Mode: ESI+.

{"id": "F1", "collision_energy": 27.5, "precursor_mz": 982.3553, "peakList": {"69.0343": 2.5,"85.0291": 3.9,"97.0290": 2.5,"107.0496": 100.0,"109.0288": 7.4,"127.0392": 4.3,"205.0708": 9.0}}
Assigned ions: 205.0708 C8H13O6+, 107.0496 C7H7O+. Tentative composition C45H60NO23+. Likely class: Organooxygen compounds. Estimated probability 0.79.
Chance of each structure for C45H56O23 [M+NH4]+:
- 0.16 CC(=O)OC1C(OC(CC(=O)OCc2ccc(OC3OC(CO)C(O)C(O)C3O)cc2)(Cc2ccccc2)C(=O)OCc2ccc(OC3OC(CO)C(O)C(O)C3O)cc2)OC(CO)C(O)C1O
- 0.84 something else

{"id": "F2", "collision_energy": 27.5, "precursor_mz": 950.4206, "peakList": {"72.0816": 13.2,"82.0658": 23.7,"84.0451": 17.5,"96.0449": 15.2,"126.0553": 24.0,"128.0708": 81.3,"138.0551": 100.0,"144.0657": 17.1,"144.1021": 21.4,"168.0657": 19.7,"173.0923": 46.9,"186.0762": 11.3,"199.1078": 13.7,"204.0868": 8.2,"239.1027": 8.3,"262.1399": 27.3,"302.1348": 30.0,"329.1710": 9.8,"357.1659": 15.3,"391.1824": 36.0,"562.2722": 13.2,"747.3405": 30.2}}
[M+H]+ of C39H63N7O20; a weak lead is Cymbidine A, CC(=O)NC1C(OC2C3COC(O3)C(NC(C)=O)C2OC(C)C(=O)NC(C(=O)NC(CCC(=O)NC(CCCC(N)C(=O)O)C(=O)NC(C)C(=O)O)C(=O)O)C(C)C)OC(CO)C(O)C1O or something close to it. Likely class: Carboxylic acids and derivatives. Estimated probability 0.57.
Chance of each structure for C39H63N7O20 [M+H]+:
- 0.57 Cymbidine A, CC(=O)NC1C(OC2C3COC(O3)C(NC(C)=O)C2OC(C)C(=O)NC(C(=O)NC(CCC(=O)NC(CCCC(N)C(=O)O)C(=O)NC(C)C(=O)O)C(=O)O)C(C)C)OC(CO)C(O)C1O
- 0.43 something else

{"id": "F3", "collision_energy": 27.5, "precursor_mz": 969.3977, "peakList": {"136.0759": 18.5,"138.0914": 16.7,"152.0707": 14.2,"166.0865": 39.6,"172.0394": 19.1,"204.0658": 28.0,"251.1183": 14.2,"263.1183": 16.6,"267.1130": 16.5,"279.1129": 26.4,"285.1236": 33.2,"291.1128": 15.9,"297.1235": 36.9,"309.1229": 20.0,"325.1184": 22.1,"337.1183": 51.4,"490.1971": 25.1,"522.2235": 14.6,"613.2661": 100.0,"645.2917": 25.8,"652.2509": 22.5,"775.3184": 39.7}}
Losses from the precursor: C12H20O10 to 645.2917. Small ions: 152.0707 C8H10NO2+, 138.0914 C8H12NO+, 136.0759 C8H10NO+. Possible markers: 136.0759 (tyrosine immonium). Formula: undetermined. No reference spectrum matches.

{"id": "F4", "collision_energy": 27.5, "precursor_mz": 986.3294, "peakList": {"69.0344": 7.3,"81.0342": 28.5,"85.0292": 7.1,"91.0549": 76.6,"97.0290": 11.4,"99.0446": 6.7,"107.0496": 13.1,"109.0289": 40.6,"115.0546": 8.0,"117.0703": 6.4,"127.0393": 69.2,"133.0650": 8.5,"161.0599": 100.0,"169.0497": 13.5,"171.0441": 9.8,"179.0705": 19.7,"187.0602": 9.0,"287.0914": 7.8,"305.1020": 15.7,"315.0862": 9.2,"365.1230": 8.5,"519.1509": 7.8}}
Small ions: 127.0393 C6H7O3+, 109.0289 C6H5O2+, 107.0496 C7H7O+, 91.0549 C7H7+, 81.0342 C5H5O+. Possible markers: 91.0549 (benzyl or tropylium). Formula: undetermined. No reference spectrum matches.

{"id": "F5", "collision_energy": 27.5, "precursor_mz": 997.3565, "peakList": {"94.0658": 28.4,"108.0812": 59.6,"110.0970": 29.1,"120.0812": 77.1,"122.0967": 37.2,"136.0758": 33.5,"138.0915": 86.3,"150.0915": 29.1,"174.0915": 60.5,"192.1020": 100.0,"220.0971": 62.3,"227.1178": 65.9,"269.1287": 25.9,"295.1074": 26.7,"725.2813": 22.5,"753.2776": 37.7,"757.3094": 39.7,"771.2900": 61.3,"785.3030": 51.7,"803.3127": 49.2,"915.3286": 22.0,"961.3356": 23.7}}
Losses from the precursor: 2 H2O to 961.3356. Small ions: 138.0915 C8H12NO+, 136.0758 C8H10NO+, 122.0967 C8H12N+, 120.0812 C8H10N+, 108.0812 C7H10N+. Possible markers: 136.0758 (tyrosine immonium), 120.0812 (phenylalanine immonium). Formula: undetermined. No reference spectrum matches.

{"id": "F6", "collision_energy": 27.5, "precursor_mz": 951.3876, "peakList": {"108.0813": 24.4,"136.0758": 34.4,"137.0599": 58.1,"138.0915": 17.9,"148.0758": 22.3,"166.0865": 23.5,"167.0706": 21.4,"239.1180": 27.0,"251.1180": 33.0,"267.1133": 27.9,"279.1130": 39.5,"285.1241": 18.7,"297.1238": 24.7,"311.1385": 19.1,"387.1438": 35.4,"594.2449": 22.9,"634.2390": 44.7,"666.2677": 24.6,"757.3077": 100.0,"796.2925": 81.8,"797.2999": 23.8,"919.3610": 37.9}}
Small ions: 138.0915 C8H12NO+, 136.0758 C8H10NO+, 108.0813 C7H10N+. Possible markers: 136.0758 (tyrosine immonium). Formula: undetermined. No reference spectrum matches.

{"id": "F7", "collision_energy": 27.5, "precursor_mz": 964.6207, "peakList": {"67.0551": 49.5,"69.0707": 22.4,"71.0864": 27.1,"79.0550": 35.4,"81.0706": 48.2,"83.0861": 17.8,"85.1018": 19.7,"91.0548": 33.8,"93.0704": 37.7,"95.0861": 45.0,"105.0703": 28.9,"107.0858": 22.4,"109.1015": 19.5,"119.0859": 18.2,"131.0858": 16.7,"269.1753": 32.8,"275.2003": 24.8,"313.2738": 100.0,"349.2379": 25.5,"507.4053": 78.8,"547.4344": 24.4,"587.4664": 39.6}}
Small ions: 105.0703 C8H9+, 95.0861 C7H11+, 93.0704 C7H9+, 91.0548 C7H7+, 81.0706 C6H9+. Possible markers: 91.0548 (benzyl or tropylium). Formula: undetermined. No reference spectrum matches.

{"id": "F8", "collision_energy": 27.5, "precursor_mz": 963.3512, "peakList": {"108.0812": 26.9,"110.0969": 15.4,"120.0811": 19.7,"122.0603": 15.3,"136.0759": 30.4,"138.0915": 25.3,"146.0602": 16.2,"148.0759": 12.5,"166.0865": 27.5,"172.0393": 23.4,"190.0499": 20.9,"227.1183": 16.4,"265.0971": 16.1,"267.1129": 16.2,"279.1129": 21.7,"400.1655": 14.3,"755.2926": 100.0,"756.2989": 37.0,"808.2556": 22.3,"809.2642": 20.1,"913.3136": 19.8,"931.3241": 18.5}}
Small ions: 138.0915 C8H12NO+, 136.0759 C8H10NO+, 120.0811 C8H10N+, 110.0969 C7H12N+, 108.0812 C7H10N+. Possible markers: 136.0759 (tyrosine immonium), 120.0811 (phenylalanine immonium). Formula: undetermined. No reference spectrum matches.

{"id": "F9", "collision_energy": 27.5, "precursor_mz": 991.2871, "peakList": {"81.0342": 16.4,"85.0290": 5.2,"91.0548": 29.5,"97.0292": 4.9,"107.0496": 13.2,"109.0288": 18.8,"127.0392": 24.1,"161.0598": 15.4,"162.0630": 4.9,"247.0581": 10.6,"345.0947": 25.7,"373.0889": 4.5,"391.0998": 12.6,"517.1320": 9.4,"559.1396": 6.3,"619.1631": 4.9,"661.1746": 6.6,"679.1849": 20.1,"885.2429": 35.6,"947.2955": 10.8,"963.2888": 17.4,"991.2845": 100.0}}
Small ions: 127.0392 C6H7O3+, 109.0288 C6H5O2+, 107.0496 C7H7O+, 91.0548 C7H7+, 81.0342 C5H5O+. Possible markers: 91.0548 (benzyl or tropylium). Formula: undetermined. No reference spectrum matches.

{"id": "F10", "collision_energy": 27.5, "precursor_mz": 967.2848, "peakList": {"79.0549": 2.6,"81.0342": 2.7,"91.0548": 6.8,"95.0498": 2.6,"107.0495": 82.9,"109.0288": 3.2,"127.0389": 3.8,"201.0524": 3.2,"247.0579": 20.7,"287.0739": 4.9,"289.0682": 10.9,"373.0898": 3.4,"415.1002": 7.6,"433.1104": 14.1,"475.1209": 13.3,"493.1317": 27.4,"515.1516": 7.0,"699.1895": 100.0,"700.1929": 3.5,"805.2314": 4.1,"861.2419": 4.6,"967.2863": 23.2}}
Fragments: 699.1895 C32H36NaO16+, 493.1317 C21H26NaO12+, 475.1209 C21H24NaO11+, 433.1104 C19H22NaO10+, 247.0579 C11H12NaO5+, 107.0495 C7H7O+. Tentative composition C45H52NaO22+. Estimated probability 0.57.

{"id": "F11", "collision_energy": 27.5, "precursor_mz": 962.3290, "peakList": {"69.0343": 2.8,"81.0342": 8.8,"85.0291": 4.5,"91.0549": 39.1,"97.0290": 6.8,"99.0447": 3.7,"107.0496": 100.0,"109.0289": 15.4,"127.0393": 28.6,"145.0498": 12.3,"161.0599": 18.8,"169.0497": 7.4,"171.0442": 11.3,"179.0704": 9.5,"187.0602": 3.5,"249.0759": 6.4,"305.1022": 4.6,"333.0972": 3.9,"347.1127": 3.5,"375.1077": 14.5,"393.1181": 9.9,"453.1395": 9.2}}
Main product ions: 107.0496 C7H7O+, 91.0549 C7H7+. [M+NH4]+ of C45H52O22; a weak lead is CC(=O)OC1C(COC(=O)C(O)(CC(=O)O)Cc2ccccc2)OC(OC(CC(=O)OCc2ccc(OC3OC(CO)C(O)C(O)C3O)cc2)(Cc2ccccc2)C(=O)O)C(OC(C)=O)C1O or something close to it. Estimated probability 0.50.
Chance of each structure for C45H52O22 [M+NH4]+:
- 0.07 CC(=O)OC1C(COC(=O)C(O)(CC(=O)O)Cc2ccccc2)OC(OC(CC(=O)OCc2ccc(OC3OC(CO)C(O)C(O)C3O)cc2)(Cc2ccccc2)C(=O)O)C(OC(C)=O)C1O
- 0.05 CC(=O)OC1C(OC(CC(=O)OCc2ccc(OC3OC(CO)C(O)C(O)C3O)cc2)(Cc2ccccc2)C(=O)O)OC(COC(=O)C(O)(CC(=O)O)Cc2ccccc2)C(O)C1OC(C)=O
- 0.88 something else

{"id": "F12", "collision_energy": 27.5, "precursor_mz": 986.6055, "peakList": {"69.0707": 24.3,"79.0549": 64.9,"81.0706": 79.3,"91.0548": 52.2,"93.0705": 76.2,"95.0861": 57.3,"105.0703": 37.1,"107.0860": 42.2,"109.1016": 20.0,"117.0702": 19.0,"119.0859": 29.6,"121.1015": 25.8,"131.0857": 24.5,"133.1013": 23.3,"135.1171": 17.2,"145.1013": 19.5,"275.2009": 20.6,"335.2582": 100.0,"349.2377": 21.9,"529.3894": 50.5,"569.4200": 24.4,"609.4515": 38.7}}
Small ions: 95.0861 C7H11+, 93.0705 C7H9+, 91.0548 C7H7+, 81.0706 C6H9+, 79.0549 C6H7+. Possible markers: 91.0548 (benzyl or tropylium). Formula: undetermined. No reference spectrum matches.

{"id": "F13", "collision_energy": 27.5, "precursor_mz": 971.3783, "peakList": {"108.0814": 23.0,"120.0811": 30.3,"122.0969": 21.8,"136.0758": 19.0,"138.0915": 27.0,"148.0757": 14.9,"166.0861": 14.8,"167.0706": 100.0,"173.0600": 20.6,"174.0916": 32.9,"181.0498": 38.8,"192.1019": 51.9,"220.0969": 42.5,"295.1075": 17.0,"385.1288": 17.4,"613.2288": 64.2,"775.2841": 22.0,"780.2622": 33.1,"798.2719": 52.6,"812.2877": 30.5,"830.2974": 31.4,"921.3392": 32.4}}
Small ions: 138.0915 C8H12NO+, 136.0758 C8H10NO+, 122.0969 C8H12N+, 120.0811 C8H10N+, 108.0814 C7H10N+. Possible markers: 136.0758 (tyrosine immonium), 120.0811 (phenylalanine immonium). Formula: undetermined. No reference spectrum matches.

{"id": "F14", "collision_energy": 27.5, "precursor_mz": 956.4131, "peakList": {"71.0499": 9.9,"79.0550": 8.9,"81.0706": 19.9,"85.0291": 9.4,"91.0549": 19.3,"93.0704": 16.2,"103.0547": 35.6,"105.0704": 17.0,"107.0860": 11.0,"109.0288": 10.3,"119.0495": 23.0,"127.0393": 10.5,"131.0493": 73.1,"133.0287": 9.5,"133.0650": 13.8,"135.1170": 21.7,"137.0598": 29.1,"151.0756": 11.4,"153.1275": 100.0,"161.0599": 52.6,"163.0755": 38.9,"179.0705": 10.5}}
Small ions: 153.1275 C10H17O+, 135.1170 C10H15+, 103.0547 C8H7+, 91.0549 C7H7+, 81.0706 C6H9+. Possible markers: 91.0549 (benzyl or tropylium). Formula: undetermined. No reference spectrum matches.

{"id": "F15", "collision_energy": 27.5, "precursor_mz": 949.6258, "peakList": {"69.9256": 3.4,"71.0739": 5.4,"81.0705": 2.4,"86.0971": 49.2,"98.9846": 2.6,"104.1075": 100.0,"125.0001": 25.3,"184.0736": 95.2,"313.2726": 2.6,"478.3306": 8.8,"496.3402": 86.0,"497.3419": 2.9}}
Small ions: 104.1075 C5H14NO+, 86.0971 C5H12N+. Possible markers: 104.1075 (choline). Formula: undetermined. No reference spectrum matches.

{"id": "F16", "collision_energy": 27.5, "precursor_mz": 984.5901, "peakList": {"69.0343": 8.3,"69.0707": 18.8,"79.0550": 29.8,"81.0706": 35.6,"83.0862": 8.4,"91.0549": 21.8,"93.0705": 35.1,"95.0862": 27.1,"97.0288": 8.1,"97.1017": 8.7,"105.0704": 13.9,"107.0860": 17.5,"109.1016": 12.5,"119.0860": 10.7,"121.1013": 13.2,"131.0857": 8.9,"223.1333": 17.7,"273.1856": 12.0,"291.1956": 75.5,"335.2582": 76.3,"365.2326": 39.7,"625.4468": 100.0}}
Small ions: 107.0860 C8H11+, 95.0862 C7H11+, 93.0705 C7H9+, 91.0549 C7H7+, 81.0706 C6H9+. Possible markers: 91.0549 (benzyl or tropylium). Formula: undetermined. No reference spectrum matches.

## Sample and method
Study organism: Arundina graminifolia
Mass spectrometer: Q Exactive
Project: Reference metabolome of Arundina graminifolia, several tissues, redundant spectra removed
